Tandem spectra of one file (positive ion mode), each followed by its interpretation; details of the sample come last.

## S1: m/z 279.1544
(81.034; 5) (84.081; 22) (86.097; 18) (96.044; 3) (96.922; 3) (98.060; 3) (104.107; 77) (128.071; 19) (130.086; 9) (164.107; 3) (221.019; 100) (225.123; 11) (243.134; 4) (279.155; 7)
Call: Ion C11H23N2O6+, likely [M+H]+ of C11H22N2O6; structure open. A better scan would help confirm this. (p = 0.86). Elutes at 14 s.
Fragment ions: 279.155 = C11H23N2O6+ precursor; 225.123 = C11H17N2O3+ (loss of 3 H2O); 130.086 = C6H12NO2+ (loss of C5H11NO4); 128.071 = C6H10NO2+ (loss of C5H13NO4); 104.107 = C5H14NO+ (loss of C6H9NO5); 86.097 = C5H12N+ (loss of C6H11NO6); 84.081 = C5H10N+ (loss of C6H13NO6); 81.034 = C5H5O+ (loss of C6H18N2O5)
Structure candidates for C11H22N2O6 [M+H]+, most likely first: NCCCCCNC(=O)C1OC(O)C(O)C(O)C1O (in silico) 0.10; NCCCCCNC1OC(C(=O)O)C(O)C(O)C1O (in silico) 0.07; none of these 0.83

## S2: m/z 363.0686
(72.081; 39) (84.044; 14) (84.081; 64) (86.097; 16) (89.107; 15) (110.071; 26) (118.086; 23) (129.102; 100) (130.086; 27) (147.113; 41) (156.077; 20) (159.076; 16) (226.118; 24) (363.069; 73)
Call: Small ions: 159.076 C6H11N2O3+, 156.077 C6H10N3O2+, 147.113 C6H15N2O2+, 130.086 C6H12NO2+, 129.102 C6H13N2O+, 118.086 C5H12NO2+, 110.071 C5H8N3+, 89.107 C4H13N2+, 86.097 C5H12N+, 84.081 C5H10N+, 84.044 C4H6NO+, 72.081 C4H10N+. Formula candidates: C9H17N4NaO8P+ (88% of fragment height). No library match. Elutes at 18 s.

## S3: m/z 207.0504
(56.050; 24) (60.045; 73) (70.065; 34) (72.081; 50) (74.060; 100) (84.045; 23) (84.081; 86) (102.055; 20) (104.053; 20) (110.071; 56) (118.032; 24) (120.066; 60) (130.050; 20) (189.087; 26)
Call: Small ions: 130.050 C5H8NO3+, 110.071 C5H8N3+, 102.055 C4H8NO2+, 84.045 C4H6NO+, 60.045 C2H6NO+, 56.050 C3H6N+. No confident formula. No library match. Elutes at 19 s.

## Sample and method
Source: Homo sapiens
Mass spectrometer: Q Exactive
Study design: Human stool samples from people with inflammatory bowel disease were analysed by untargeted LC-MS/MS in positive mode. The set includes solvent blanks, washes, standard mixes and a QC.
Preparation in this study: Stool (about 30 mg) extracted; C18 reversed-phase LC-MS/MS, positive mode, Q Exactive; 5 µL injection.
Sample: material: feces; clinical group: inflammatory bowel disease; method: C18 reversed-phase, positive mode, Q Exactive
Dataset: SEED - Hyperbaric
Tags: stool
Repository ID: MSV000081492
